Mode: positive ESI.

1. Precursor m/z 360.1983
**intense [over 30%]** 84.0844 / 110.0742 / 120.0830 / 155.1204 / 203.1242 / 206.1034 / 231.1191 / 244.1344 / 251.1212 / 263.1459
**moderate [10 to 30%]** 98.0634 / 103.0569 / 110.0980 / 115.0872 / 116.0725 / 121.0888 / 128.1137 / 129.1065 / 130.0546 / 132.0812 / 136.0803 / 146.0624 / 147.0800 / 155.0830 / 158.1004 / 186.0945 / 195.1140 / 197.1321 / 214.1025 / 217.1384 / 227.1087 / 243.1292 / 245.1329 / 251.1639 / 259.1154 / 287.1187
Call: Fragments with one fitting formula: 116.0725 C5H10NO2+, 115.0872 C5H11N2O+, 110.0980 C7H12N+. Elutes at 218 s.

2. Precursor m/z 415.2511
**intense [over 30%]** 143.1171 [C7H15N2O+] / 147.0766 [C5H11N2O3+] / 183.1474 [C10H19N2O+] / 203.1024 [C8H15N2O4+] / 211.1443 [C11H19N2O2+] / 229.1555 [C11H21N2O3+]
**moderate [10 to 30%]** 84.0454 [C4H6NO+] / 86.0939 / 110.0689 / 112.0849 / 116.0705 [C5H10NO2+] / 127.0494 [C5H7N2O2+] / 129.0645 [C5H9N2O2+] / 129.1023 [C6H13N2O+] / 144.0810 [C10H10N+] / 155.0800 [C7H11N2O2+] / 156.0803 [C11H10N+] / 168.0763 [C7H10N3O2+] / 169.1340 [C9H17N2O+] / 185.0951 [C13H13O+] / 185.1657 [C10H21N2O+] / 197.1280 [C10H17N2O2+] / 204.0997 / 213.1532 / 219.1316 [C9H19N2O4+] / 230.1600 / 231.0997 [C9H15N2O5+] / 244.1279 [C10H18N3O4+] / 247.1219 / 266.1157 / 304.1637 [C16H22N3O3+] / 316.1859 [C14H26N3O5+] / 396.2391
**faint [up to 10%]** 154.0576 / 300.1223 [C12H18N3O6+] / 368.2277
Call: C19H35N4O6+; most likely C19H34N4O6 as [M+H]+. No structure assigned. A better scan would help confirm this. Confidence 0.82. Elutes at 122 s.

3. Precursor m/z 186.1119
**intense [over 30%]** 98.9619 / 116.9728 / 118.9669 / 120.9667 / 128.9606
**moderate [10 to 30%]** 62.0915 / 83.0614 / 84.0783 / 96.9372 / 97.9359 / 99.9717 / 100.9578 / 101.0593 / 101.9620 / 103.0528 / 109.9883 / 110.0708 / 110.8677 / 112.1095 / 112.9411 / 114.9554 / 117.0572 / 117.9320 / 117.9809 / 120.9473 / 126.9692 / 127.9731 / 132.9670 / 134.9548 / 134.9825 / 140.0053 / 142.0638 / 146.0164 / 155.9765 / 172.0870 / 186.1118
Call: Best ion formula, uncertain: C9H16NO3+. A better scan would help confirm this. Some main peaks are unassigned, so the spectrum may be mixed. Elutes at 110 s.

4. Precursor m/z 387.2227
**intense [over 30%]** 129.0985 / 171.1502 [C9H19N2O+] / 229.1541 [C11H21N2O3+] / 317.0807 / 335.0880
**moderate [10 to 30%]** 84.0455 [C4H6NO+] / 87.1015 / 100.9949 / 101.0729 [C4H9N2O+] / 110.0698 [C5H8N3+] / 116.0703 [C5H10NO2+] / 127.0900 / 131.0813 [C5H11N2O2+] / 143.0014 / 143.1160 / 144.0792 [C10H10N+] / 145.0982 [C6H13N2O2+] / 147.1192 / 156.0934 / 171.0770 [C7H11N2O3+] / 173.1000 / 187.1105 / 198.1234 [C9H16N3O2+] / 199.1067 [C9H15N2O3+] / 199.1445 [C10H19N2O2+] / 211.1063 / 230.1585 / 268.0926 / 275.2084 [C12H27N4O3+] / 303.1106 / 317.1436 [C12H21N4O6+] / 318.0702 / 319.1007 / 336.0940 / 364.2029 / 378.1462
Call: C17H31N4O6+; most likely C17H30N4O6 as [M+H]+. No structure assigned. A better scan would help confirm this. Confidence 0.81. Elutes at 136 s.

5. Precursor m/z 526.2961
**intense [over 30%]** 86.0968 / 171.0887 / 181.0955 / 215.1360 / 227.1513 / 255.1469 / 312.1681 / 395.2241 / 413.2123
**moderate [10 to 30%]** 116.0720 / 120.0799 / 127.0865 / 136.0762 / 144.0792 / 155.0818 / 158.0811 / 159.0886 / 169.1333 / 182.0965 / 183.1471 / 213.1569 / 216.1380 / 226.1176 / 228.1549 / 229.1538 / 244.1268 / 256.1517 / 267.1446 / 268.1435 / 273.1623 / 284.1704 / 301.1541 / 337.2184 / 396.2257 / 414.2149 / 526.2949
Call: Fragments with one fitting formula: 116.0720 C5H10NO2+, 86.0968 C5H12N+. Often a marker: 86.0968 (leucine or isoleucine immonium); isomers are possible. Elutes at 251 s.

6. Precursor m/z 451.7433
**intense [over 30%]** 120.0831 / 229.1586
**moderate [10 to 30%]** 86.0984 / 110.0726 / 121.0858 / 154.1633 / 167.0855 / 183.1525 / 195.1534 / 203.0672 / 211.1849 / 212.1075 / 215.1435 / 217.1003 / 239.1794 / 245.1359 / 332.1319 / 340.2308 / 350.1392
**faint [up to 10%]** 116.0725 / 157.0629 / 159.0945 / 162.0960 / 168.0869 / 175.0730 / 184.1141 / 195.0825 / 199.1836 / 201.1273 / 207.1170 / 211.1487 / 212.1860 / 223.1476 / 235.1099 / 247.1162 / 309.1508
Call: Fragments with one fitting formula: 116.0725 C5H10NO2+, 86.0984 C5H12N+. Often a marker: 86.0984 (leucine or isoleucine immonium); isomers are possible. Elutes at 225 s.

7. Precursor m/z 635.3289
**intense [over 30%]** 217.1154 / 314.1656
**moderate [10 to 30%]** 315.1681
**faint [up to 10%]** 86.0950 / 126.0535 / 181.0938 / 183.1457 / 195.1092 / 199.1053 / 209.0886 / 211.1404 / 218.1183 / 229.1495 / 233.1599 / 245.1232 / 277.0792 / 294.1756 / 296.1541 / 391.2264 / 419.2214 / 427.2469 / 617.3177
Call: Ranked ion formulas (unconfirmed): C34H48N2NaO8+ (97% of fragment height). Elutes at 200 s.

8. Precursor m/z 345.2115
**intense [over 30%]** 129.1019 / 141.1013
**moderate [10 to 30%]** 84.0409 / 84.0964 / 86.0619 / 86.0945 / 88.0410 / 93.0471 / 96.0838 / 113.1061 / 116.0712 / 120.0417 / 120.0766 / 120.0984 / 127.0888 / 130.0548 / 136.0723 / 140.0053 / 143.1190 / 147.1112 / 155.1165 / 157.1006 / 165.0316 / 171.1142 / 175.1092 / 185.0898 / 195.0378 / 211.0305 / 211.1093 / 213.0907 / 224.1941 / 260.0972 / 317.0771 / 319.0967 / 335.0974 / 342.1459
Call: Fragments with one fitting formula: 147.1112 C6H15N2O2+, 116.0712 C5H10NO2+, 113.1061 C6H13N2+, 88.0410 C3H6NO2+, 86.0619 C4H8NO+. Elutes at 123 s.

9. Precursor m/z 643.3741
**intense [over 30%]** 217.1314 / 229.1523 [C11H21N2O3+] / 532.2289
**moderate [10 to 30%]** 86.0956 [C5H12N+] / 110.0705 [C5H8N3+] / 120.0798 [C8H10N+] / 147.1099 / 155.0799 / 178.1338 [C10H16N3+] / 183.1476 / 211.1409 [C6H19N4O4+] / 212.0995 / 226.1147 [C5H16N5O5+] / 230.1537 / 245.1235 / 263.1338 [C9H19N4O5+] / 268.1616 [C8H22N5O5+] / 274.1537 / 349.1453 / 360.1889 / 387.2325 / 417.1706 [C21H25N2O7+] / 428.2176 / 462.2283 [C23H32N3O7+]
**faint [up to 10%]** 115.0879 [C5H11N2O+] / 116.0696 [C5H10NO2+] / 141.1002 / 201.1191 / 218.1331 / 230.1074 / 244.1282 / 326.2011 / 342.2372 / 389.1766 [C14H25N6O7+] / 435.1782 / 641.2937
Call: C33H51N6O7+; most likely C33H50N6O7 as [M+H]+. No structure assigned. Confidence 0.87. Elutes at 252 s.

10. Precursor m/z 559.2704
**intense [over 30%]** 244.1292 [C10H18N3O4+] / 333.0539 [C11H13N2O10+]
**moderate [10 to 30%]** 86.0971 [C5H12N+] / 129.1059 / 145.0339 / 147.0777 [C5H11N2O3+] / 175.0678 / 185.0560 / 197.1282 [C10H17N2O2+] / 201.0856 / 244.0901 / 245.1305 / 298.1152 / 299.1153 / 315.0438 [C11H11N2O9+] / 315.0940 [C11H15N4O7+] / 316.1465 [C8H22N5O8+] / 317.0612 [C11H13N2O9+] / 334.0553 / 335.0500 [C9H11N4O10+] / 346.1171 / 360.1592 [C11H26N3O10+] / 361.0487
**faint [up to 10%]** 187.1033 / 199.1090 [C9H15N2O3+] / 203.0657 / 214.0902 / 226.1158 [C5H16N5O5+] / 227.1035 / 246.1303 [C18H16N+] / 260.0817 / 331.1310 / 348.1069 [C12H18N3O9+] / 362.0489 / 426.2037 / 559.2659
Call: C23H39N6O10+; most likely C23H38N6O10 as [M+H]+. No structure assigned. A better scan would help confirm this. Confidence 0.84. Elutes at 146 s.

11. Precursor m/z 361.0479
**intense [over 30%]** 209.0016 [C10H6ClO3+] / 315.0428 [C17H12ClO4+] / 333.0540 [C17H14ClO5+]
**moderate [10 to 30%]** 122.0739 / 150.0925 / 153.0695 / 169.1353 / 181.0014 / 185.1021 / 197.1374 / 211.1021 / 224.9929 [C10H6ClO4+] / 227.0122 / 232.0484 / 235.0681 / 253.0863 [C16H13O3+] / 271.0952 / 299.0920 / 317.0973 / 334.0562 / 335.0876 / 353.1020
**faint [up to 10%]** 74.0868 / 84.0419 / 84.0820 / 99.0072 [C4H3O3+] / 100.0464 / 207.0047 [C7H8ClO5+] / 207.1553 / 213.9827 / 245.0276 / 274.9713 / 292.0390 / 303.8589 / 318.0959 / 341.0604
Call: Best ion formula, uncertain: C18H14ClO6+. Confidence 0.56. Elutes at 144 s.

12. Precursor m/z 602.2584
**intense [over 30%]** 217.1309 [C8H17N4O3+] / 245.1272 / 263.1346 / 340.1277 / 360.1870
**moderate [10 to 30%]** 116.0687 / 120.0788 / 136.0744 / 143.0796 / 155.0792 / 167.0802 / 183.1470 / 195.1095 [C5H15N4O4+] / 211.1442 [C11H19N2O2+] / 212.1008 / 218.1360 / 229.1493 [C10H21N4S+] / 230.1088 / 235.1410 [C8H19N4O4+] / 252.1330 / 266.1442 / 302.1486 / 329.1780 / 337.2188 / 361.1922 / 365.2137
**faint [up to 10%]** 169.1314 / 170.0614 / 183.1146 [C9H15N2O2+] / 188.0678 [C6H10N3O4+] / 213.0896 / 215.0806 / 232.1269 [C9H18N3O4+] / 244.1237 / 264.1380 / 399.1962
Call: C29H40N5O7S+; most likely C29H39N5O7S as [M+H]+. No structure assigned. Likely class: Polypeptides. A better scan would help confirm this. Confidence 0.85. Elutes at 251 s.
Possible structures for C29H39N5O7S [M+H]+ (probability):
  0.17 CSCCC(NC(=O)C1CCC(=O)N1)C(=O)N1CCCC1C(=O)NC(Cc1ccccc1)C(=O)N1CCCC1C(=O)O (in silico)
  0.83 something else

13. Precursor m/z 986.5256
**intense [over 30%]** 365.2153 / 480.2760 / 986.5238 [C51H72N9O11+ precursor]
**moderate [10 to 30%]** 245.1258 / 263.1362 / 337.2197 / 360.1879 / 366.2180 / 481.2794 / 724.3964 / 725.3986 / 871.4623
**faint [up to 10%]** 155.0809 [C7H11N2O2+] / 183.1480 / 211.1413 / 217.1314 / 229.1526 / 235.1411 / 252.1314 / 268.1647 / 326.2032 / 338.2236 / 361.1912 / 383.2271 / 399.1982 / 479.2603 / 482.2853 / 507.2577 / 581.3425 / 604.3032 / 609.3357 / 610.3321 / 627.3437 / 628.3496 / 661.3270 / 872.4706
Call: Tentatively CCC(C)C(NC(=O)C1CCCN1C(=O)CNC(=O)C1CCCN1C(=O)C(Cc1ccccc1)NC(=O)C1CCCN1C(=O)C(Cc1ccc(O)cc1)NC(=O)C(N)C(C)C)C(=O)N1CCCC1C(=O)O or a related isomer (C51H71N9O11, [M+H]+). Confidence 0.53. Elutes at 249 s.
Possible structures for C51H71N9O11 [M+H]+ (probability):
  0.53 CCC(C)C(NC(=O)C1CCCN1C(=O)CNC(=O)C1CCCN1C(=O)C(Cc1ccccc1)NC(=O)C1CCCN1C(=O)C(Cc1ccc(O)cc1)NC(=O)C(N)C(C)C)C(=O)N1CCCC1C(=O)O
  0.03 CC(C)CC(NC(=O)C1CCCN1C(=O)CNC(=O)C1CCCN1C(=O)C(Cc1ccccc1)NC(=O)C1CCCN1C(=O)C(Cc1ccc(O)cc1)NC(=O)C(N)C(C)C)C(=O)N1CCCC1C(=O)O (in silico)
  0.44 something else

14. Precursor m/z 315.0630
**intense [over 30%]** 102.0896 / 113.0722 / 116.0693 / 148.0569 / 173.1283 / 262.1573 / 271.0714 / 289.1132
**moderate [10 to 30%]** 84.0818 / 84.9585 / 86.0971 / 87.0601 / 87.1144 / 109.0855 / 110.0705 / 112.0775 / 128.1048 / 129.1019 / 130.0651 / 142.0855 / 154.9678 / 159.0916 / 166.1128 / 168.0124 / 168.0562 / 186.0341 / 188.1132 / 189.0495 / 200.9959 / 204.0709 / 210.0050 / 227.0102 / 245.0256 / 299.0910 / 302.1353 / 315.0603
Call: Neutral losses: CO2 to 271.0714. Fragments with one fitting formula: 116.0693 C5H10NO2+, 113.0722 C5H9N2O+, 112.0775 C6H10NO+, 86.0971 C5H12N+, 84.0818 C5H10N+. Often a marker: 86.0971 (leucine or isoleucine immonium), 84.0818 (lysine or pipecolate immonium); isomers are possible. Elutes at 147 s.

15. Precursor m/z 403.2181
**intense [over 30%]** 129.1019 [C6H13N2O+] / 171.1127 [C8H15N2O2+]
**moderate [10 to 30%]** 86.0971 [C5H12N+] / 134.0441 [C4H8NO4+] / 143.1171 [C7H15N2O+] / 157.0973 [C7H13N2O2+] / 159.0766 [C6H11N2O3+] / 187.0724 [C7H11N2O4+] / 233.1112 [C9H17N2O5+]
**faint [up to 10%]** 110.0703 / 116.0708 [C5H10NO2+] / 120.0794 / 130.1047 / 142.0492 / 144.1210 / 155.0768 / 156.0731 / 157.1299 / 158.0989 / 160.0780 / 172.1141 / 173.1323 / 197.1647 / 201.1228 [C9H17N2O3+] / 203.1119 / 213.1246 / 215.0994 / 225.1574 / 231.1102 / 242.1888 / 244.1283 / 270.1822 / 272.1300 / 286.1367 / 290.1311 / 333.0505
Call: Best ion formula, uncertain: C17H31N4O7+. This spectrum alone may not be enough to confirm it. Confidence 0.52. Elutes at 121 s.

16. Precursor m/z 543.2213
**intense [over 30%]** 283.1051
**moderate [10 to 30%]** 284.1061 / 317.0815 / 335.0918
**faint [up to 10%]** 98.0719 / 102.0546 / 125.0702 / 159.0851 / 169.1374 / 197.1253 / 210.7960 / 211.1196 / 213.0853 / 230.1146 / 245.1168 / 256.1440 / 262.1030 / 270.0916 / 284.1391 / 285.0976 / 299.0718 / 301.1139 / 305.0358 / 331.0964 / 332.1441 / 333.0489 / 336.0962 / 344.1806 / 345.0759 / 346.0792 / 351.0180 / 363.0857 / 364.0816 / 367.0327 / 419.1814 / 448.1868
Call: Composition C28H32N4NaO6+; not identified further. A better scan would help confirm this. Confidence 0.96. Elutes at 142 s.

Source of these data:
Source given for the study: environmental samples
Instrument: maXis
Preparation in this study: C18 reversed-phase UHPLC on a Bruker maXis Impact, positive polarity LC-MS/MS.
Material: bacterial isolate
Setting: cave
Data set: Cave Bacteria Metabolic Profiling
